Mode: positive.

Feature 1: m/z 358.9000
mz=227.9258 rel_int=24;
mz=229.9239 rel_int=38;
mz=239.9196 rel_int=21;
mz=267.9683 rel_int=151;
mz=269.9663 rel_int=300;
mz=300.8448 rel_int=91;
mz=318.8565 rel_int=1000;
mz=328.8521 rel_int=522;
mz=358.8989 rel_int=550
Likely inorganic or metal-containing ion. Observed at 929 s.

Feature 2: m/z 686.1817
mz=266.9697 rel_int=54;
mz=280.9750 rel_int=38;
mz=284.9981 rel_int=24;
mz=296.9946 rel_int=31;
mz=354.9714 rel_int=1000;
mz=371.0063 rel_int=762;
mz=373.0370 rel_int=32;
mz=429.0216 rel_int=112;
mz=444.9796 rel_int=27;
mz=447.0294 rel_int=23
Likely siloxane background ion. A better scan would help confirm this. Observed at 957 s.

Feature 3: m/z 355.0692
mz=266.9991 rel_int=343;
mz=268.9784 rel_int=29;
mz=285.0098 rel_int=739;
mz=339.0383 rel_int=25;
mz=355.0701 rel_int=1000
Likely siloxane background ion. Observed at 945 s.

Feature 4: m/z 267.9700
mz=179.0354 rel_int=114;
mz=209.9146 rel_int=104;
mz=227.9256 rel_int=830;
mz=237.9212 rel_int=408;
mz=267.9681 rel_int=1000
Likely inorganic or metal-containing ion. Observed at 924 s.

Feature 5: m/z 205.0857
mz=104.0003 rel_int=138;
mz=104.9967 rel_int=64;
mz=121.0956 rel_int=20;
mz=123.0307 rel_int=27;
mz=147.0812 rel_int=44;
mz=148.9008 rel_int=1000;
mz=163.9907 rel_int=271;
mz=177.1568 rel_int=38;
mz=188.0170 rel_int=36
Best ion formula, uncertain: C12H13O3+. A better scan would help confirm this. Some main peaks are unassigned, so the spectrum may be mixed. Observed at 907 s.

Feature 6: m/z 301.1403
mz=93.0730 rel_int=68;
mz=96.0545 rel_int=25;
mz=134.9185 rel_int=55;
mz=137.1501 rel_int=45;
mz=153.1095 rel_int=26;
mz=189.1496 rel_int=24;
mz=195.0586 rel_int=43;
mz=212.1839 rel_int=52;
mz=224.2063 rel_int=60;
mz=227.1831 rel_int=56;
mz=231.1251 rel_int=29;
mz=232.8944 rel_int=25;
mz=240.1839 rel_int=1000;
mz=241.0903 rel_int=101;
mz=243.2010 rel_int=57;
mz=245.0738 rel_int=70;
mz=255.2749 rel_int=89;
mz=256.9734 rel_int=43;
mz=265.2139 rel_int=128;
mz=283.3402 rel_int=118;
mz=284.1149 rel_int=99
Composition C16H22NaO4+; not identified further. This ion alone may not settle the call. Some main peaks are unassigned, so the spectrum may be mixed. Observed at 919 s.

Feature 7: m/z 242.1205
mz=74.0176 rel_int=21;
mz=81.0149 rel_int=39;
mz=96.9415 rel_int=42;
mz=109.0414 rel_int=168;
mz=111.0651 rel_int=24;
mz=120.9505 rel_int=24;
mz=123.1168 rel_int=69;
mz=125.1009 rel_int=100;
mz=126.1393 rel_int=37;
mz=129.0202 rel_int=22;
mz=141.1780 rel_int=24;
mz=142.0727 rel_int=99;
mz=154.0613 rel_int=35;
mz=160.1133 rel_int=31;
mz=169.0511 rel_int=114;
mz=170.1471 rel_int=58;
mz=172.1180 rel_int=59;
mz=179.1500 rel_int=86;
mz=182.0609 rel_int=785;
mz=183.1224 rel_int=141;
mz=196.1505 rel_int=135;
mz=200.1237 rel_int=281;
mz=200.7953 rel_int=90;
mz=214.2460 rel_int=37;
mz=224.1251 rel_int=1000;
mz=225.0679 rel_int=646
By mass alone: 172.1180 C6H14N5O+, 123.1168 C9H15+. Formula: undetermined. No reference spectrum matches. Observed at 909 s.

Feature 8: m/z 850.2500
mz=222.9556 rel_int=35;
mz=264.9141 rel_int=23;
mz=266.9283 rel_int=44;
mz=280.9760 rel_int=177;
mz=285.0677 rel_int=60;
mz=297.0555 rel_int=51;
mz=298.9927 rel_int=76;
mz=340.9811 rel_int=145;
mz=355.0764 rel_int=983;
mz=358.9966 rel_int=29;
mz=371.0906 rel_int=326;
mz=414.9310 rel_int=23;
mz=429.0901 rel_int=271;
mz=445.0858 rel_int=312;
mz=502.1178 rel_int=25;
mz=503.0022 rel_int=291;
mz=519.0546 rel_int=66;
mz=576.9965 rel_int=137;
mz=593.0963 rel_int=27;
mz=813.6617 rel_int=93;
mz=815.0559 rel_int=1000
Likely siloxane background ion. A better scan would help confirm this. Observed at 942 s.

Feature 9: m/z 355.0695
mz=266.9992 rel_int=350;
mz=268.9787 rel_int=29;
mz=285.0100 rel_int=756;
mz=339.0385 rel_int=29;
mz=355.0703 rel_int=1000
Likely siloxane background ion. Observed at 957 s.

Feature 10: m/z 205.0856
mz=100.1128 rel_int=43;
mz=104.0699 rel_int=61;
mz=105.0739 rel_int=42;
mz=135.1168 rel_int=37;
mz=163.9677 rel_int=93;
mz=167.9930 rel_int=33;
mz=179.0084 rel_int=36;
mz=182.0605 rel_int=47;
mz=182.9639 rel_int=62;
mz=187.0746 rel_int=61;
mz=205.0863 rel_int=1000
Best ion formula, uncertain: C12H13O3+. A better scan would help confirm this. Observed at 919 s.

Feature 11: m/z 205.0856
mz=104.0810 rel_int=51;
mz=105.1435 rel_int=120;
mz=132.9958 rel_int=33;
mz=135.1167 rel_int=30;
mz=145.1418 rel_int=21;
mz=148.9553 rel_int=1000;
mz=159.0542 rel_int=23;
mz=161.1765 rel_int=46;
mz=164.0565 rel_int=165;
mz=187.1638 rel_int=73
Best ion formula, uncertain: C12H13O3+. A better scan would help confirm this. Some main peaks are unassigned, so the spectrum may be mixed. Observed at 920 s.

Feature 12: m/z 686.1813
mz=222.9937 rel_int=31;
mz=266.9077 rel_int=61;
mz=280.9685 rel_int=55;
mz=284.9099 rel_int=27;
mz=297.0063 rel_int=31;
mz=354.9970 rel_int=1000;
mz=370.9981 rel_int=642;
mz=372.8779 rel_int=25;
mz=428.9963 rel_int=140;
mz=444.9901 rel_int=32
Likely siloxane background ion. A better scan would help confirm this. Observed at 947 s.

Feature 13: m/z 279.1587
mz=149.0233 rel_int=1000 label=C8H5O3+ (loss of C8H18O);
mz=211.9123 rel_int=21;
mz=229.9237 rel_int=316;
mz=239.9019 rel_int=44;
mz=239.9217 rel_int=116;
mz=249.9030 rel_int=35;
mz=279.1555 rel_int=34
Tentatively Dibutyl phthalate, CCCCOC(=O)c1ccccc1C(=O)OCCCC or a related isomer (C16H22O4, [M+H]+). Observed at 905 s.
Structure candidates for C16H22O4 [M+H]+, most likely first: Dibutyl phthalate, CCCCOC(=O)c1ccccc1C(=O)OCCCC: 35%; none of these: 65%

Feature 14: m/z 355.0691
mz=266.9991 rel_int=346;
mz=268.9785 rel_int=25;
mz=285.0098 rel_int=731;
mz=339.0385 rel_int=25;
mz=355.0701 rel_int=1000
Likely siloxane background ion. Observed at 936 s.

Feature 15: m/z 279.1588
mz=149.0233 rel_int=1000 label=C8H5O3+ (loss of C8H18O);
mz=229.9237 rel_int=250;
mz=239.9022 rel_int=35;
mz=239.9218 rel_int=92
C16H23O4+; most likely C16H22O4 as [M+H]+. No structure assigned. Likely class: Benzene and substituted derivatives. Observed at 931 s.
Structure candidates for C16H22O4 [M+H]+, most likely first: Dibutyl phthalate, CCCCOC(=O)c1ccccc1C(=O)OCCCC: 30%; Diisobutyl phthalate, CC(C)COC(=O)c1ccccc1C(=O)OCC(C)C: 8%; MEHP, CCCCC(CC)COC(=O)c1ccccc1C(=O)O: 5%; Octyl hydrogen phthalate, CCCCCCCCOC(=O)c1ccccc1C(=O)O: 5%; none of these: 52%

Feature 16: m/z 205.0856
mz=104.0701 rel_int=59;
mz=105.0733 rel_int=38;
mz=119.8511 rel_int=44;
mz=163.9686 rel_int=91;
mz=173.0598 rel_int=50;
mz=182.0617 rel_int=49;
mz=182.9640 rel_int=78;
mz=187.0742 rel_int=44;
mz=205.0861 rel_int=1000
Composition C12H13O3+; not identified further. A better scan would help confirm this. Observed at 894 s.

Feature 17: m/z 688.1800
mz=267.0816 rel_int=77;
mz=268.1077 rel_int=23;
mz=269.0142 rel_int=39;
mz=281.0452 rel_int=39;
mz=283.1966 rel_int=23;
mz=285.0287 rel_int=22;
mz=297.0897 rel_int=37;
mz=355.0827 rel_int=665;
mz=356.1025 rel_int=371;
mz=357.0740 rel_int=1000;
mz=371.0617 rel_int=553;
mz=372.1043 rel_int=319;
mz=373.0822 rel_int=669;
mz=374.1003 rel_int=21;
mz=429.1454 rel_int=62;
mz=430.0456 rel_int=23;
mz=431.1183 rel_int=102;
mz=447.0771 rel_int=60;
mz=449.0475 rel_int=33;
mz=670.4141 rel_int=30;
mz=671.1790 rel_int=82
Likely siloxane background ion. A better scan would help confirm this. Observed at 959 s.

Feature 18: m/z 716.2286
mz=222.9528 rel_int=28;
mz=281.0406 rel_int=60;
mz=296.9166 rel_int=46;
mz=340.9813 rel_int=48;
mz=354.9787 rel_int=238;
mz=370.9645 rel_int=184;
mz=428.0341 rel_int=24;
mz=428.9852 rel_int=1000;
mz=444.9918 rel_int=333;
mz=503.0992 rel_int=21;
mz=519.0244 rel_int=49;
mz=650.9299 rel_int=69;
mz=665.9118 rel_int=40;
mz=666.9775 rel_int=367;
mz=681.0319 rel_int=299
Likely siloxane background ion. A better scan would help confirm this. Observed at 902 s.

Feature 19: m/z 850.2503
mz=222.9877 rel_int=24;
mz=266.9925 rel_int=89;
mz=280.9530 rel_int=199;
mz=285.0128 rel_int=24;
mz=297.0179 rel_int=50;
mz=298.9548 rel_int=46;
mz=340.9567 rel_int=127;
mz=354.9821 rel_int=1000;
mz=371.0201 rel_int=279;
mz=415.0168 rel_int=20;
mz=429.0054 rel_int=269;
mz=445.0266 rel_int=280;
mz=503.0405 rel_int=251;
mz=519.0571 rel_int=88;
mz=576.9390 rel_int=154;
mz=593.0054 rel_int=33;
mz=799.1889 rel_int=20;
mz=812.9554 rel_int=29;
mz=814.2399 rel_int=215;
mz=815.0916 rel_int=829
Likely siloxane background ion. A better scan would help confirm this. Observed at 932 s.

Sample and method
Acquired on: LTQ Velos ETD
Sample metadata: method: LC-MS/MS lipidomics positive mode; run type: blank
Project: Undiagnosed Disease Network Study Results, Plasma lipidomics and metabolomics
